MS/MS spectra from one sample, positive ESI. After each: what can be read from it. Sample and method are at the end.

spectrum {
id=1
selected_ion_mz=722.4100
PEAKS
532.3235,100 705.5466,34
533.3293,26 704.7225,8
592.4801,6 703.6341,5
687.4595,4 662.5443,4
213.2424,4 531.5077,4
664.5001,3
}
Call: C42H57N3NaO6+; most likely C42H57N3O6 as [M+Na]+. No structure assigned. Class: Benzene and substituted derivatives. A better scan would help confirm this. RT = 10.9 min.
Candidates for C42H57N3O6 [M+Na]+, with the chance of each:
- Antioxidant TH-1790, Cc1cc(C(C)(C)C)c(O)c(C)c1Cn1c(=O)n(Cc2c(C)cc(C(C)(C)C)c(O)c2C)c(=O)n(Cc2c(C)cc(C(C)(C)C)c(O)c2C)c1=O (0.30)
- CCc1cc(Cn2c(=O)n(Cc3cc(CC)c(O)c(C(C)(C)C)c3)c(=O)n(Cc3cc(CC)c(O)c(C(C)(C)C)c3)c2=O)cc(C(C)(C)C)c1O (0.03)
- CC(C)c1cc(Cn2c(=O)n(Cc3cc(C(C)C)c(O)c(C(C)C)c3)c(=O)n(Cc3cc(C(C)C)c(O)c(C(C)C)c3)c2=O)cc(C(C)C)c1O (0.03)
- none of these (0.64)

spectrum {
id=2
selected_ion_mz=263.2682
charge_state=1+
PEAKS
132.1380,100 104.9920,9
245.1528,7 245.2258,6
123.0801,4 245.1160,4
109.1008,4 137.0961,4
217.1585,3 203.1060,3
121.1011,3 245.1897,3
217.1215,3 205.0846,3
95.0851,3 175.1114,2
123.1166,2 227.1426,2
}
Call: Tentative composition C14H35N2O2+. RT = 11.0 min

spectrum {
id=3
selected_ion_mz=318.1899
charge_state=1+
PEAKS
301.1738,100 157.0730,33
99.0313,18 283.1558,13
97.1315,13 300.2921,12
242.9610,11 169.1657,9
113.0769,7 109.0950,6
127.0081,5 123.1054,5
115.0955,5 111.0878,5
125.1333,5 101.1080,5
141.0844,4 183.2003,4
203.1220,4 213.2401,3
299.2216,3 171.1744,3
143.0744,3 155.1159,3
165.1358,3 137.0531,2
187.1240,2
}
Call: Composition C15H28NO6+; not identified further. A better scan would help confirm this. Much of the strong signal is not assigned to this ion. RT = 11.1 min

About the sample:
Species: Homo sapiens
MS platform: LTQ Velos ETD
Run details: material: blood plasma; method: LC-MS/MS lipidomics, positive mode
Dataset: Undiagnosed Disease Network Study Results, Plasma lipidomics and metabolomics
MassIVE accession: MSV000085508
